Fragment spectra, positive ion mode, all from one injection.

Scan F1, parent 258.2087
strong (>30%): 258.2080 [C14H28NO3+ precursor] 240.1971 [C14H26NO2+ (loss of H2O)]
medium (5-30%): 222.1875
weak (<5%): 253.0544 211.1040 241.2004 229.1593 160.1371 155.0453 236.1110 84.0999 119.0900 154.0929 175.0329 109.0732 109.1035 200.1062 217.0485 158.1120 101.0622 181.0803 198.1035 212.1475 237.0681 248.1426 110.0599 147.1164 224.1978
ID: Ion C14H28NO3+, likely [M+H]+ of C14H27NO3; structure open. This scan alone may not settle the call. Estimated probability 0.78. Retention time: 2.6 min.

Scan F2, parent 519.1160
strong (>30%): 475.1277 [C19H24N4NaO7S+ (loss of CO2)] 519.1174 [C20H24N4NaO9S+ precursor]
medium (5-30%): 304.0769 476.1293 189.0339 338.0960 194.0431 477.1331
weak (<5%): 516.6076 516.2990 305.0754 509.1009 270.1337 453.1436 292.0579 315.0651 184.0044 201.0635 266.0852 210.0205 248.0654 179.0515 275.0706 387.1111 282.0980 247.0511 179.0848 301.0999
ID: Ion C20H24N4NaO9S+, likely [M+Na]+ of C20H24N4O9S; structure open. Likely class: Carboxylic acids and derivatives. This ion alone may not settle the call. Estimated probability 0.74. Retention time: 2.6 min.

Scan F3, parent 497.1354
strong (>30%): 350.1039 275.0711 130.0510 [C5H8NO3+]
medium (5-30%): 148.0411 189.0354 422.1024 [C18H20N3O7S+ (loss of C2H5NO2)] 172.0619 [C7H10NO4+] 247.0777 179.0512 [C10H11OS+] 351.1078 453.1461 [C19H25N4O7S+ (loss of CO2)] 76.0207 [C2H6NS+] 276.0742 282.0930
weak (<5%): 352.1035 497.1387 [C20H25N4O9S+ precursor] 378.1105 229.0665 423.1042 170.0296 142.0331 332.0969 316.1168 162.0255
ID: Ion C20H25N4O9S+, likely [M+H]+ of C20H24N4O9S; structure open. Likely class: Carboxylic acids and derivatives. Estimated probability 0.81. Retention time: 2.6 min.

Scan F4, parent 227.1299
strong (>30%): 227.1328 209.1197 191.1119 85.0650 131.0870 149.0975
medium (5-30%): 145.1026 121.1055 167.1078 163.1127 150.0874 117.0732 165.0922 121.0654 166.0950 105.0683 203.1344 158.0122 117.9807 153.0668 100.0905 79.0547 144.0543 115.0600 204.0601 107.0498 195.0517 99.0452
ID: Mass differences fit H2O to 209.1197, C2H4O2 to 167.1078, CH2O2 + H2O to 163.1127. Fragments with one fitting formula: 79.0547 C6H7+. Retention time: 2.6 min.

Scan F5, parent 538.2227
strong (>30%): 458.2670 [C25H36N3O5+ (loss of SO3)] 538.2192 [C25H36N3O8S+ precursor] 459.2780
medium (5-30%): 294.2180 535.2199 222.1156 [C9H20NO3S+] 535.2940 248.0695 536.2634 275.0750 221.1327 282.0927 535.3403 128.0714 [C6H10NO2+] 441.2349 509.1098 524.2146 285.1228 [C16H17N2O3+] 310.2149 390.1898 339.1104 286.0877 283.1215 348.2285 149.0748 [C5H13N2OS+] 170.0793 [C8H12NO3+] 206.1187 345.1376 [C16H25O6S+ (loss of C9H11N3O2)]
ID: Ion C25H36N3O8S+, likely [M+H]+ of C25H35N3O8S; structure open. This scan alone may not settle the call. Estimated probability 0.80. Retention time: 2.5 min.

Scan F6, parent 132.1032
strong (>30%): 132.1030 [C6H14NO2+ precursor] 86.0960 [C5H12N+ (loss of CH2O2)]
medium (5-30%): 120.0283 113.9634 121.0679 75.0405 122.0205 109.0310 110.0220 116.0050
weak (<5%): 105.0465
ID: Tentatively Leucine, CC(C)CC(N)C(=O)O or a related isomer (C6H13NO2, [M+H]+). Likely class: Carboxylic acids and derivatives. This scan alone may not settle the call. Estimated probability 0.52. Retention time: 2.6 min.
Chance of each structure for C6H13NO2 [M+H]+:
  52% Leucine, CC(C)CC(N)C(=O)O
  5% Isoleucine, CCC(C)C(N)C(=O)O
  43% not listed

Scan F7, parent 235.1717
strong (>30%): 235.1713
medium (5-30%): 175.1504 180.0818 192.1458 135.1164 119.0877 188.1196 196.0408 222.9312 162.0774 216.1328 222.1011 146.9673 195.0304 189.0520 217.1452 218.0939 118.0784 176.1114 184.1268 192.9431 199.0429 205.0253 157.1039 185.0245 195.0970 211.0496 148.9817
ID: Best ion formula, uncertain: C15H23O2+. This scan alone may not settle the call. Retention time: 2.6 min.

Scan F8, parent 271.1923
strong (>30%): 235.1697 [C15H23O2+ (loss of 2 H2O)] 223.1694 [C14H23O2+ (loss of CH4O2)] 253.1841
medium (5-30%): 217.1559 236.1730 173.1331 [C13H17+ (loss of C2H10O4)] 81.0698 [C6H9+ (loss of C9H18O4)] 95.0856 [C7H11+ (loss of C8H16O4)] 133.1034 123.1165 [C9H15+ (loss of C6H12O4)] 135.1195 109.1052 257.0526 175.1484 [C13H19+ (loss of C2H8O4)] 121.1031 163.1473 [C12H19+ (loss of C3H8O4)] 205.1609 224.1735 254.1921 119.0890 252.1625 241.1758 199.1470 [C15H19+ (loss of H8O4)] 218.1672 85.0268 [C4H5O2+ (loss of C11H22O2)] 83.0852 [C6H11+ (loss of C9H16O4)] 241.1479 271.1963
ID: Ion C15H27O4+, likely [M+H]+ of C15H26O4; structure open. This scan alone may not settle the call. Estimated probability 0.71. Retention time: 2.6 min.

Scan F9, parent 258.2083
strong (>30%): 258.2080 [C14H28NO3+ precursor]
medium (5-30%): 240.1976 [C14H26NO2+ (loss of H2O)]
weak (<5%): 222.1853 [C14H24NO+ (loss of 2 H2O)] 241.2083 240.1555 225.1382 235.0658 177.0094 123.0788 [C8H11O+ (loss of C6H17NO2)] 242.1989 141.0749 223.0751 223.1447 150.0653 145.0471 155.0007 202.1078 207.1367 225.1104 198.1312 219.0875 98.0566 245.0380 121.0950 212.1383 105.0661 126.0523 186.0281
ID: Ion C14H28NO3+, likely [M+H]+ of C14H27NO3; structure open. This scan alone may not settle the call. Estimated probability 0.74. Retention time: 2.6 min.

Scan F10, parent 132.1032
strong (>30%): 132.1017 [C6H14NO2+ precursor] 86.0966 [C5H12N+ (loss of CH2O2)]
medium (5-30%): 104.0131 112.0304 87.1014 113.9631
weak (<5%): 108.9879 117.0755 86.0057
ID: Ion C6H14NO2+, likely [M+H]+ of C6H13NO2; structure open. This scan alone may not settle the call. Estimated probability 0.89. Retention time: 2.5 min.
Chance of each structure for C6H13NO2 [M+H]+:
  31% Isoleucine, CCC(C)C(N)C(=O)O
  5% Leucine, CC(C)CC(N)C(=O)O
  64% not listed

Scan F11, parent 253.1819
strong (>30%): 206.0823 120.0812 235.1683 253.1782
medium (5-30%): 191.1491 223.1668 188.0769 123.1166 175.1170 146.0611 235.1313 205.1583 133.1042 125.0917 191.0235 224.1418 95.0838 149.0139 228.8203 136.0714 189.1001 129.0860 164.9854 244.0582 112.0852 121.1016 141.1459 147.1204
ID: Fragments with one fitting formula: 121.1016 C9H13+. Retention time: 2.6 min.

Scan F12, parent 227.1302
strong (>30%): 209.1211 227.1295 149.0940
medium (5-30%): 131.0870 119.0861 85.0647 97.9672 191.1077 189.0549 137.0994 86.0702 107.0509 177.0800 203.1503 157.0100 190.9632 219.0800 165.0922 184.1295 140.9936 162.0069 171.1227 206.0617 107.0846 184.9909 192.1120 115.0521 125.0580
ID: Composition C12H19O4+; not identified further. This scan alone may not settle the call. Retention time: 2.6 min.

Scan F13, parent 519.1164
strong (>30%): 475.1273 [C19H24N4NaO7S+ (loss of CO2)] 519.1176 [C20H24N4NaO9S+ precursor]
medium (5-30%): 476.1307 304.0764 189.0364 338.0969 130.0522
weak (<5%): 315.0639 292.0637 491.0940 194.0459 509.1025 453.1437 477.1285 305.0770 282.0907 201.0674 248.0722 297.0528 475.0632 211.0205 387.1076 516.6079 275.0623
ID: Ion C20H24N4NaO9S+, likely [M+Na]+ of C20H24N4O9S; structure open. Likely class: Carboxylic acids and derivatives. This ion alone may not settle the call. Estimated probability 0.75. Retention time: 2.6 min.

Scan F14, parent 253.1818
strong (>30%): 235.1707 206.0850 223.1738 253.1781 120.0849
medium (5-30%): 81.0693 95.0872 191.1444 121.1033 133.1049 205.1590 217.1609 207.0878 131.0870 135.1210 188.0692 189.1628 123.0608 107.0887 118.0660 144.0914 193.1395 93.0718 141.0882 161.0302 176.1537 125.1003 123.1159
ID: Best ion formula, uncertain: C15H25O3+. Retention time: 2.6 min.

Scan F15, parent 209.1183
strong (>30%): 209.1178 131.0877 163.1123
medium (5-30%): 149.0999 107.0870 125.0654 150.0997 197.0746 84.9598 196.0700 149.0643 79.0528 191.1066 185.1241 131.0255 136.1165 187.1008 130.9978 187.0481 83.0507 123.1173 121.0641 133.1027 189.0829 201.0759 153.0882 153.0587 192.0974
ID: Best ion formula, uncertain: C12H17O3+. Much of the strong signal is not assigned to this ion. Retention time: 2.5 min.

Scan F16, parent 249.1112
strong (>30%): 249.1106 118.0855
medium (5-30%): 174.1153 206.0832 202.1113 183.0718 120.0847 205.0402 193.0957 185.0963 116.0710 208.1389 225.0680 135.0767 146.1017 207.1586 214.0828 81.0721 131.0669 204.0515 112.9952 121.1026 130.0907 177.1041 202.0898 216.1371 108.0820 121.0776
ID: Composition C12H18NaO4+; not identified further. This ion alone may not settle the call. Much of the strong signal is not assigned to this ion. Retention time: 2.6 min.

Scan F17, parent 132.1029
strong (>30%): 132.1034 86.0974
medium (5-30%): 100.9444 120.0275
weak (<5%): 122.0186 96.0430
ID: Ranked ion formulas (unconfirmed): C6H14NO2+ (score 0.20, explains 53%). Mass differences fit CH2O2 to 86.0974. Fragments with one fitting formula: 86.0974 C5H12N+. Often a marker: 86.0974 (leucine or isoleucine immonium); isomers are possible. Retention time: 2.6 min.

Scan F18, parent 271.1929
strong (>30%): 235.1711 [C15H23O2+ (loss of 2 H2O)] 223.1721
medium (5-30%): 253.1817 [C15H25O3+ (loss of H2O)] 236.1726 95.0856 [C7H11+ (loss of C8H16O4)] 217.1634 148.0402 135.1209 81.0695 [C6H9+ (loss of C9H18O4)] 189.1689 205.1615 147.1158 [C11H15+ (loss of C4H12O4)]
weak (<5%): 177.1637 [C13H21+ (loss of C2H6O4)] 173.1308 [C13H17+ (loss of C2H10O4)] 107.0834 163.1530 224.1783 213.0469 217.0454 261.1792 121.0967 134.1057 254.1837 253.1527 191.1444 119.0867 162.0745 181.0862
ID: Best ion formula, uncertain: C15H27O4+. This scan alone may not settle the call. Estimated probability 0.86. Retention time: 2.6 min.

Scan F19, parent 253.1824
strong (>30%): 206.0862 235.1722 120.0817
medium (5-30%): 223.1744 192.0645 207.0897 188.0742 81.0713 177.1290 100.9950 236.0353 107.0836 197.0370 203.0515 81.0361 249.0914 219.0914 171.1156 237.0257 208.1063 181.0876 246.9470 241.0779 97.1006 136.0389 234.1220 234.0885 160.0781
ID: Mass differences fit H2O to 235.1722. Fragments with one fitting formula: 81.0713 C6H9+. Retention time: 2.6 min.

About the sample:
Organism or sample type: Mus musculus
Instrument: maXis
Preparation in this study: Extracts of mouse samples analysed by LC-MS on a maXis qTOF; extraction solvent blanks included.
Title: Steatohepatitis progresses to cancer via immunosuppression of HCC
Keywords: HCC, NAFLD, NASH
